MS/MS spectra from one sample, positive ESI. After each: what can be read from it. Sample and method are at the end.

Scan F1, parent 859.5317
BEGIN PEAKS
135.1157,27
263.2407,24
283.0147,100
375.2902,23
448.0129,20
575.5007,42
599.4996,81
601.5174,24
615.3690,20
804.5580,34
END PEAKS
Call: A weak lead: PI 36:4, C45H79O13P, [M+H]+. Retention 8.2 min.
Assigned peaks: m/z 135.1157 C10H15+; m/z 283.0147 C15H8O4P+; m/z 375.2902 C24H39O3+; m/z 575.5007 C37H67O4+; m/z 601.5174 C39H69O4+

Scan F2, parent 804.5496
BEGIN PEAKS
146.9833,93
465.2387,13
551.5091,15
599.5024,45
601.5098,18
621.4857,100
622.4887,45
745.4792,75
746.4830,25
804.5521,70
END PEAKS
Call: Ion C44H80NNaO8P+, likely [M+Na]+ of C44H80NO8P; structure open. Class: Glycerophospholipids. Retention 8.3 min.
Assigned peaks: m/z 146.9833 C4H4O4P+; m/z 745.4792 C41H71NaO8P+ loss of C3H9N; m/z 804.5521 C44H80NNaO8P+ (precursor)

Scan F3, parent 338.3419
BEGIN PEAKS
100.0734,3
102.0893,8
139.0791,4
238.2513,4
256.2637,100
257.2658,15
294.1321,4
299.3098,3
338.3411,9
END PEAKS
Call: [M+H]+ of C22H43NO; a weak lead is N-cyclohexylhexadecanamide, CCCCCCCCCCCCCCCC(=O)NC1CCCCC1 or something close to it. This scan alone may not settle the call. Retention 8.3 min.
Ranked candidates for C22H43NO [M+H]+: N-cyclohexylhexadecanamide, CCCCCCCCCCCCCCCC(=O)NC1CCCCC1, p=0.67; not listed, p=0.33
Assigned peaks: m/z 238.2513 C16H32N+ loss of C6H12O; m/z 256.2637 C16H34NO+ loss of C6H10; m/z 338.3411 C22H44NO+ (precursor)

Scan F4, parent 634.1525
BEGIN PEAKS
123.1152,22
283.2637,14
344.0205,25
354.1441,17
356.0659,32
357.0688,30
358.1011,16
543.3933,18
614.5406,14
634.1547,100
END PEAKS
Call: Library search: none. Candidate ion formulas, none certain: C30H29NNaO13+ (63% of fragment height). Retention 8.3 min.

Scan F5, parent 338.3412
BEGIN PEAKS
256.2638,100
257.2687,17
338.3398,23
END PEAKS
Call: [M+H]+ of C22H43NO; a weak lead is N-cyclohexylhexadecanamide, CCCCCCCCCCCCCCCC(=O)NC1CCCCC1 or something close to it. This scan alone may not settle the call. Retention 8.3 min.
Ranked candidates for C22H43NO [M+H]+: N-cyclohexylhexadecanamide, CCCCCCCCCCCCCCCC(=O)NC1CCCCC1, p=0.67; not listed, p=0.33
Assigned peaks: m/z 256.2638 C16H34NO+ loss of C6H10; m/z 338.3398 C22H44NO+ (precursor)

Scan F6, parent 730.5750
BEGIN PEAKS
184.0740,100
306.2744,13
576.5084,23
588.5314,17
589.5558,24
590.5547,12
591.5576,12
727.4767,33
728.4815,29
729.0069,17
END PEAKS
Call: Ion formula probably C41H81NO7P+. Class: Glycerophospholipids. Retention 8.3 min.
Assigned peaks: m/z 589.5558 C39H73O3+ loss of C2H8NO4P

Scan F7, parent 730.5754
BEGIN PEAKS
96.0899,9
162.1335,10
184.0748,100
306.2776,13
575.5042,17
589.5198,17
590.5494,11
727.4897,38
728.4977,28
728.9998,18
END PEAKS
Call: Ion formula probably C41H81NO7P+. Class: Glycerophospholipids. Retention 8.4 min.
Assigned peaks: m/z 184.0748 C12H10NO+; m/z 306.2776 C20H36NO+; m/z 575.5042 C37H67O4+ loss of C4H14NO3P; m/z 589.5198 C38H69O4+ loss of C3H12NO3P; m/z 590.5494 C38H72NO3+ loss of C3H9O4P

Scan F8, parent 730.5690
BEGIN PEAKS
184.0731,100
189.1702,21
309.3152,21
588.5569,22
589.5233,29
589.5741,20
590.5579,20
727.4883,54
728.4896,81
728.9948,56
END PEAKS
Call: Ion formula probably C41H81NO7P+. This scan alone may not settle the call. Retention 8.4 min.

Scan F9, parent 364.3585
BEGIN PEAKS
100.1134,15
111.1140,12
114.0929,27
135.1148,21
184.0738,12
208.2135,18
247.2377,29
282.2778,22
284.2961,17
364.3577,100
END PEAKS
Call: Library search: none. No confident formula. Small ions: 100.1134 C6H14N+. Retention 8.4 min.

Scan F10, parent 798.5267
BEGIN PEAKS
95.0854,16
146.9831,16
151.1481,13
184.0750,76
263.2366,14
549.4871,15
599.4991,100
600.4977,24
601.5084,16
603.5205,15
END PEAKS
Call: Likely the lipid PS 37:4 (C43H76NO10P, [M+H]+). Retention 8.5 min.
Assigned peaks: m/z 95.0854 C7H11+; m/z 146.9831 C4H4O4P+; m/z 151.1481 C11H19+; m/z 184.0750 C12H10NO+; m/z 263.2366 C18H31O+; m/z 549.4871 C35H65O4+; m/z 600.4977 C38H66NO4+ loss of C5H11O6P; m/z 603.5205 C35H71O7+ loss of C8H6NO3P

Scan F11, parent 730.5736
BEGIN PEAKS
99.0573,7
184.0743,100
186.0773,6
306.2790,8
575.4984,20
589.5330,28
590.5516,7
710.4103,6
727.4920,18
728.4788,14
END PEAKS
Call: Ion formula probably C41H81NO7P+. Class: Glycerophospholipids. Retention 8.5 min.
Assigned peaks: m/z 306.2790 C20H36NO+; m/z 575.4984 C37H67O4+ loss of C4H14NO3P; m/z 589.5330 C35H74O4P+ loss of C6H7NO3; m/z 590.5516 C38H72NO3+ loss of C3H9O4P

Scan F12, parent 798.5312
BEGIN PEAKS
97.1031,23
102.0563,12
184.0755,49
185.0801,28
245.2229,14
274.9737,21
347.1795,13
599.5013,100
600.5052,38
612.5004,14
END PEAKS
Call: Ion formula probably C43H77NO10P+. This scan alone may not settle the call. Retention 8.6 min.
Assigned peaks: m/z 102.0563 C4H8NO2+; m/z 184.0755 C12H10NO+; m/z 185.0801 C9H13O4+; m/z 599.5013 C39H67O4+ loss of C4H10NO6P

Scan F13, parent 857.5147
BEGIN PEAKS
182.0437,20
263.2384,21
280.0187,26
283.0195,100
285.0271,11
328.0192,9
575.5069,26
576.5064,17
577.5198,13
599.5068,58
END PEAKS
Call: Likely the lipid PI 34:2 (C43H79O13P, [M+Na]+). Retention 8.6 min.
Assigned peaks: m/z 263.2384 C18H31O+; m/z 575.5069 C37H67O4+; m/z 599.5068 C39H67O4+

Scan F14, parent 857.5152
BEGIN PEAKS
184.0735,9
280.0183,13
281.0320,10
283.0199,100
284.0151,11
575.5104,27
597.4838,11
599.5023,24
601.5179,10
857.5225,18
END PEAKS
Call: Likely the lipid PI 34:2 (C43H79O13P, [M+Na]+). Retention 8.6 min.

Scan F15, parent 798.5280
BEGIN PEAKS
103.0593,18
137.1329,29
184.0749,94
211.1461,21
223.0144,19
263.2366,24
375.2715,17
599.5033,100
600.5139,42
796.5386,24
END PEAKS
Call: Likely the lipid PS 37:4 (C43H76NO10P, [M+H]+). This scan alone may not settle the call. Retention 8.7 min.
Assigned peaks: m/z 137.1329 C10H17+; m/z 184.0749 C12H10NO+; m/z 223.0144 C10H8O4P+; m/z 263.2366 C18H31O+; m/z 375.2715 C20H39O6+; m/z 599.5033 C39H67O4+ loss of C4H10NO6P

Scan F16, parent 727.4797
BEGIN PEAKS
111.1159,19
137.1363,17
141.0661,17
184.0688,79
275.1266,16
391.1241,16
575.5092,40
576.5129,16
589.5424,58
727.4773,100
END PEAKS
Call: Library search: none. No confident formula. Small ions: 111.1159 C8H15+. Retention 8.7 min.

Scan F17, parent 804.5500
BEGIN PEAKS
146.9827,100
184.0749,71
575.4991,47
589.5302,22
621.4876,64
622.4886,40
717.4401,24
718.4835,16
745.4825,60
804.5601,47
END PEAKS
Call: Likely the lipid PC O-36:5;O (C44H80NO8P, [M+Na]+). Retention 8.8 min.
Assigned peaks: m/z 184.0749 C12H10NO+; m/z 622.4886 C35H70NNaO4P+ loss of C9H10O4; m/z 717.4401 C39H67NaO8P+ loss of C5H13N; m/z 745.4825 C41H71NaO8P+ loss of C3H9N; m/z 804.5601 C44H80NNaO8P+ (precursor)

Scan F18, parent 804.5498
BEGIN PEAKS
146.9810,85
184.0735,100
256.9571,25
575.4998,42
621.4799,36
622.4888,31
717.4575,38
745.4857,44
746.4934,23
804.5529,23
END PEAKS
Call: Ion formula probably C44H80NNaO8P+. Retention 8.8 min.
Assigned peaks: m/z 146.9810 C2H5NaO4P+; m/z 622.4888 C35H70NNaO4P+ loss of C9H10O4; m/z 804.5529 C44H80NNaO8P+ (precursor)

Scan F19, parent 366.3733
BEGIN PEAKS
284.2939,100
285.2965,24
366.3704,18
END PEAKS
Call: [M+H]+ of C24H47NO; a weak lead is N-cyclohexyloctadecanamide, CCCCCCCCCCCCCCCCCC(=O)NC1CCCCC1 or something close to it. Retention 8.8 min.
Ranked candidates for C24H47NO [M+H]+: N-cyclohexyloctadecanamide, CCCCCCCCCCCCCCCCCC(=O)NC1CCCCC1, p=0.66; not listed, p=0.34
Assigned peaks: m/z 284.2939 C18H38NO+ loss of C6H10; m/z 366.3704 C24H48NO+ (precursor)

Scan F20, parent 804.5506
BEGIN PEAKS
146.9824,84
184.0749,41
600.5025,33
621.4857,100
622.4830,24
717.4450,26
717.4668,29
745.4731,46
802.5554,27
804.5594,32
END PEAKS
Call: Likely the lipid PC 38:7 (C46H78NO8P, [M+H]+). Retention 8.8 min.
Assigned peaks: m/z 184.0749 C12H10NO+; m/z 717.4450 C41H66O8P+ loss of C5H13N; m/z 804.5594 C46H79NO8P+ (precursor)

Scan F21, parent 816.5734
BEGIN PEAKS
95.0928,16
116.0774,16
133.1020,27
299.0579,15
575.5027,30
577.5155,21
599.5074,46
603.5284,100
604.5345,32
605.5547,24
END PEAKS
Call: Ion formula probably C44H83NO10P+. Retention 8.8 min.
Assigned peaks: m/z 133.1020 C10H13+; m/z 575.5027 C37H67O4+; m/z 577.5155 C37H69O4+

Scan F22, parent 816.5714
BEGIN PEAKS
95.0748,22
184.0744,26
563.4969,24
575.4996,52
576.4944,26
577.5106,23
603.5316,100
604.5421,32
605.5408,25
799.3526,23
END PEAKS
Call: Ion formula probably C44H83NO10P+. Retention 8.8 min.
Assigned peaks: m/z 603.5316 C39H71O4+

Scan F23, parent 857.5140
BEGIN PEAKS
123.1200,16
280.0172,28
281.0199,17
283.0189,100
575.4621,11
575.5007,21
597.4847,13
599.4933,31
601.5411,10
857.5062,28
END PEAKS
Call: Likely the lipid PI 34:2 (C43H79O13P, [M+Na]+). Retention 8.9 min.

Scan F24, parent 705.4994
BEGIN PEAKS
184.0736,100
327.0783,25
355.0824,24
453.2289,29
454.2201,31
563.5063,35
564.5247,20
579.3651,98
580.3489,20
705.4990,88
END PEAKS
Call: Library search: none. No confident formula. Retention 8.9 min.

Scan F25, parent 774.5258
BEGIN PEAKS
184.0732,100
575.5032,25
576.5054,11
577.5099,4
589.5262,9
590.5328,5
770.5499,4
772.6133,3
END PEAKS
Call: Ion C41H77NO10P+, likely [M+H]+ of C41H76NO10P; structure open. Class: Glycerophospholipids. Retention 8.9 min.
Assigned peaks: m/z 184.0732 C5H15NO4P+; m/z 575.5032 C37H67O4+ loss of C4H10NO6P; m/z 590.5328 C34H72NO6+ loss of C7H5O4P

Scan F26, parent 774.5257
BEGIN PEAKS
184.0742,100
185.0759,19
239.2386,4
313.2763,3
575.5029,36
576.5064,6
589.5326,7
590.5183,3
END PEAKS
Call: Ion C41H77NO10P+, likely [M+H]+ of C41H76NO10P; structure open. Class: Glycerophospholipids. Retention 8.9 min.
Ranked candidates for C41H76NO10P [M+H]+: CCCCCC=CCC=CCCCCCCCC(=O)OC(COC(=O)CCCCCCCCCCCCCCC)COP(=O)(O)OCCNCC(=O)O, p=0.13; not listed, p=0.87
Assigned peaks: m/z 239.2386 C16H31O+; m/z 575.5029 C37H67O4+ loss of C4H10NO6P; m/z 589.5326 C35H74O4P+ loss of C6H3NO6

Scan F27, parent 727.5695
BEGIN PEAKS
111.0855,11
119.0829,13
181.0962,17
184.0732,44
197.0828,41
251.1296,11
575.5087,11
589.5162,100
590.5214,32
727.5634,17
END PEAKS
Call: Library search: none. No confident formula. Retention 9.0 min.

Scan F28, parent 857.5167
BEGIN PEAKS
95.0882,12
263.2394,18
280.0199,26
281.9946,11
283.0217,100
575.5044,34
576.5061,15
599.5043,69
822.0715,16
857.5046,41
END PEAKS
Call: Likely the lipid PI 34:2 (C43H79O13P, [M+Na]+). Retention 9.1 min.

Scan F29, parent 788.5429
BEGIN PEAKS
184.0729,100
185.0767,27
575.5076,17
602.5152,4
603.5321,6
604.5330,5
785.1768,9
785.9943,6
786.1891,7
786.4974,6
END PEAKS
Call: Ion C42H79NO10P+, likely [M+H]+ of C42H78NO10P; structure open. Class: Glycerophospholipids. Retention 9.1 min.
Assigned peaks: m/z 184.0729 C5H15NO4P+; m/z 602.5152 C38H68NO4+ loss of C4H11O6P; m/z 603.5321 C39H71O4+ loss of C3H8NO6P

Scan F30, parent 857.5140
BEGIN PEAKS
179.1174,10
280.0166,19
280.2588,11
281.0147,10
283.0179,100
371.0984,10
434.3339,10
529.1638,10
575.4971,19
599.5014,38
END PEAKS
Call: Likely the lipid PI 34:2 (C43H79O13P, [M+Na]+). Retention 9.1 min.
Assigned peaks: m/z 283.0179 C6H13NaO9P+

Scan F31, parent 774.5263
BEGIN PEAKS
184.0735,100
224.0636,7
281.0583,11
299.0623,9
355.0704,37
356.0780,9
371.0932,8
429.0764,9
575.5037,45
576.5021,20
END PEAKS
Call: Likely the lipid PS 35:2 (C41H76NO10P, [M+H]+). Retention 9.2 min.
Assigned peaks: m/z 184.0735 C5H15NO4P+; m/z 575.5037 C37H67O4+ loss of C4H10NO6P

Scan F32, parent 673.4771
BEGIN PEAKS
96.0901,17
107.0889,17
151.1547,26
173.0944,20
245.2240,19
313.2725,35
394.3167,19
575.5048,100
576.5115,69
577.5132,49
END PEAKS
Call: Ion C37H70O8P+, likely [M+H]+ of C37H69O8P; structure open. Class: Glycerophospholipids. Retention 9.2 min.
Assigned peaks: m/z 313.2725 C19H37O3+; m/z 575.5048 C37H67O4+ loss of H3PO4

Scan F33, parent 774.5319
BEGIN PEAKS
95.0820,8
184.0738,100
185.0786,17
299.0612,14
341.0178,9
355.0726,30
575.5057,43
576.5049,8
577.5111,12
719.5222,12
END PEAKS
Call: A weak lead: PS 35:2, C41H76NO10P, [M+H]+. This scan alone may not settle the call. Retention 9.2 min.
Assigned peaks: m/z 184.0738 C5H15NO4P+; m/z 719.5222 C39H76O9P+ loss of C2HNO

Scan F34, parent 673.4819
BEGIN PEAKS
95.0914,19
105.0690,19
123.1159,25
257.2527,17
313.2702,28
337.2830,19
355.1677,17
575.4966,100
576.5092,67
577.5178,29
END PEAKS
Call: Ion formula probably C37H70O8P+. Much of the strong signal is not assigned to this ion. Retention 9.2 min.

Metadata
Acquired on: maXis
Method: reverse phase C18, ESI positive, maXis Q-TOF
Run type: blank
Data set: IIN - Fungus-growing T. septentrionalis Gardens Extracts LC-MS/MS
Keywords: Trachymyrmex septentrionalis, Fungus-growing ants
